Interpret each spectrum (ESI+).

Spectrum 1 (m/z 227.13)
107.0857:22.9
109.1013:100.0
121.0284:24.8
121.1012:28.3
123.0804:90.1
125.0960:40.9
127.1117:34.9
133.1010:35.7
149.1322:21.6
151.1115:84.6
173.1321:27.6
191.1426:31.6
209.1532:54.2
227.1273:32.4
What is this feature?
Fragments with one fitting formula: 173.1321 C13H17+, 149.1322 C11H17+, 133.1010 C10H13+, 109.1013 C8H13+, 107.0857 C8H11+. Retention time: 132 s.

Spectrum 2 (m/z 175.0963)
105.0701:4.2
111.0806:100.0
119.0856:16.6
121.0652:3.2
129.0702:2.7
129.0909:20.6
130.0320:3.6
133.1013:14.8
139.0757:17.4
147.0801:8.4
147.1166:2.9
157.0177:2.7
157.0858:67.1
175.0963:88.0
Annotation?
Fragments with one fitting formula: 157.0858 C8H13O3+, 129.0909 C7H13O2+, 111.0806 C7H11O+. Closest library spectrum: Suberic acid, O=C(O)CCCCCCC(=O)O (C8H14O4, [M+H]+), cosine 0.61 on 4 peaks; too weak to name it. Retention time: 132 s.

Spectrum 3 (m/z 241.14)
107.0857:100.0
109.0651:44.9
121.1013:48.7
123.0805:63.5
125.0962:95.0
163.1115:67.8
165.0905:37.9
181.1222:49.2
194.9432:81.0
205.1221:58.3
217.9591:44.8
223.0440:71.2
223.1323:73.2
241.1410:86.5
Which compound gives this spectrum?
Unassigned. Retention time: 134 s.

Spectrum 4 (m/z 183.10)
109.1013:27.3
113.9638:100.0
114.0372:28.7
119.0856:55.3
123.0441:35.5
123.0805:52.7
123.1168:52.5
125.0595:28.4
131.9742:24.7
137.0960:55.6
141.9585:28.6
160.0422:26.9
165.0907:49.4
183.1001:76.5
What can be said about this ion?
Fragments with one fitting formula: 137.0960 C9H13O+, 125.0595 C7H9O2+, 123.1168 C9H15+, 123.0805 C8H11O+, 123.0441 C7H7O2+, 119.0856 C9H11+, 109.1013 C8H13+. Retention time: 135 s.

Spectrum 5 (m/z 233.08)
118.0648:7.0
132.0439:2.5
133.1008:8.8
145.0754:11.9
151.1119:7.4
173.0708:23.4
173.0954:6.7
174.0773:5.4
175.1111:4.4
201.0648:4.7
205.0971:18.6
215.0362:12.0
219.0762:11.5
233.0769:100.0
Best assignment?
Fragments with one fitting formula: 133.1008 C10H13+. Retention time: 135 s.

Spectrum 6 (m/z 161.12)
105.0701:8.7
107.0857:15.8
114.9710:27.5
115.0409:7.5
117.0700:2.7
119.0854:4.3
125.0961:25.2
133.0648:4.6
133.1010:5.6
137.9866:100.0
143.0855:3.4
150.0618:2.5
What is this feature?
Fragments with one fitting formula: 133.1010 C10H13+, 107.0857 C8H11+, 105.0701 C8H9+. Retention time: 136 s.

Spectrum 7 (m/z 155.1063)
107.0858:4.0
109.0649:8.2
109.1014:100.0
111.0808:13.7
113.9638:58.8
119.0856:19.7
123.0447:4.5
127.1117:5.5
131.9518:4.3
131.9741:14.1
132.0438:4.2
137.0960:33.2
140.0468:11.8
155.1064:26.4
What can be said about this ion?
Fragments with one fitting formula: 137.0960 C9H13O+, 127.1117 C8H15O+, 111.0808 C7H11O+, 109.1014 C8H13+, 109.0649 C7H9O+. Retention time: 137 s.

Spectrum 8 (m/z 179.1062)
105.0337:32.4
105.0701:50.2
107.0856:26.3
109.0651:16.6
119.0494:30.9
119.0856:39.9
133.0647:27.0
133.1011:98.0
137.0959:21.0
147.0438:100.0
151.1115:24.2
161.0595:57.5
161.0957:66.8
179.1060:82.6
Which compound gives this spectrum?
Fragments with one fitting formula: 151.1115 C10H15O+, 137.0959 C9H13O+, 133.1011 C10H13+, 119.0856 C9H11+, 109.0651 C7H9O+, 107.0856 C8H11+, 105.0701 C8H9+. Retention time: 137 s.

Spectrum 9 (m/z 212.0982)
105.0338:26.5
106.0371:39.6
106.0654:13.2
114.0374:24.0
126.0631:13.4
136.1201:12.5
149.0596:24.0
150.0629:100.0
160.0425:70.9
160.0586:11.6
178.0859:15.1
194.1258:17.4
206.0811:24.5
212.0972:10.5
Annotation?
Unassigned. Retention time: 138 s.

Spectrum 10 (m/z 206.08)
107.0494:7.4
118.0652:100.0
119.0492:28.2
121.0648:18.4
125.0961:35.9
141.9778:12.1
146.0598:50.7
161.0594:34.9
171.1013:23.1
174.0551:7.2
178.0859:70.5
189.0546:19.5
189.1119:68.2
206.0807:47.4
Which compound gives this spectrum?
Fragments with one fitting formula: 125.0961 C8H13O+, 121.0648 C8H9O+, 118.0652 C8H8N+, 107.0494 C7H7O+. Retention time: 138 s.

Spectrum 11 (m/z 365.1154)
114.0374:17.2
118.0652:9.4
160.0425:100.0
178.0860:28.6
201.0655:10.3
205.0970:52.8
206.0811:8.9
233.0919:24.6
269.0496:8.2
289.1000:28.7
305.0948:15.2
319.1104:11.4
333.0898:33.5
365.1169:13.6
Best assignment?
Fragments with one fitting formula: 118.0652 C8H8N+. Retention time: 138 s.

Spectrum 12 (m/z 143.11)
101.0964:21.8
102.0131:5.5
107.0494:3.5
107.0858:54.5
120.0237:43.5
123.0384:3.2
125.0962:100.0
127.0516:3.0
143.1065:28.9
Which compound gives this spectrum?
Unknown. Retention time: 138 s.

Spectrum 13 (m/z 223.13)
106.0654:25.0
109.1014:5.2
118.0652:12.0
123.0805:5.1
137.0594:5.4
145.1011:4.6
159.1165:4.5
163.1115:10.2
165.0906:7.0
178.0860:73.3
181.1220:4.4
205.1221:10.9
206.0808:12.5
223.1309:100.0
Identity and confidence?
Fragments with one fitting formula: 109.1014 C8H13+. Retention time: 139 s.

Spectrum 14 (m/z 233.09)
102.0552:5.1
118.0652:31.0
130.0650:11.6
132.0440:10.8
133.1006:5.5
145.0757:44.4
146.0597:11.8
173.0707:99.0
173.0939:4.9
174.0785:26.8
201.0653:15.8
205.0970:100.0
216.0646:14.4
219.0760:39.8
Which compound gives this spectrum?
Fragments with one fitting formula: 145.0757 C9H9N2+, 133.1006 C10H13+, 130.0650 C9H8N+, 118.0652 C8H8N+, 102.0552 C4H8NO2+. Retention time: 139 s.

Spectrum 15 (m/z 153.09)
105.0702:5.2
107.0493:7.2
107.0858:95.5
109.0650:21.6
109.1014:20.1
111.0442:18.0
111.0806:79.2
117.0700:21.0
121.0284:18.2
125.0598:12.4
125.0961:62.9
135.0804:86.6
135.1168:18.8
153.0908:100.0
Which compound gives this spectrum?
Fragments with one fitting formula: 135.0804 C9H11O+, 125.0961 C8H13O+, 125.0598 C7H9O2+, 111.0806 C7H11O+, 111.0442 C6H7O2+, 109.1014 C8H13+, 109.0650 C7H9O+, 107.0858 C8H11+, 107.0493 C7H7O+, 105.0702 C8H9+. Retention time: 139 s.

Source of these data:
Listed for the study as a whole: Homo sapiens, Felis catus
Mass spectrometer: qExactive
Preparation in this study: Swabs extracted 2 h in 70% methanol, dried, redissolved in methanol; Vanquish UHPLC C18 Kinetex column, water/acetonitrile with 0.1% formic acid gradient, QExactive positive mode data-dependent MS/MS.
Extract: 70% methanol swab extract
Method: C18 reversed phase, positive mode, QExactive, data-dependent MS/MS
Title: Fermentation Festival Samples GNPS
Keywords: Fermentation
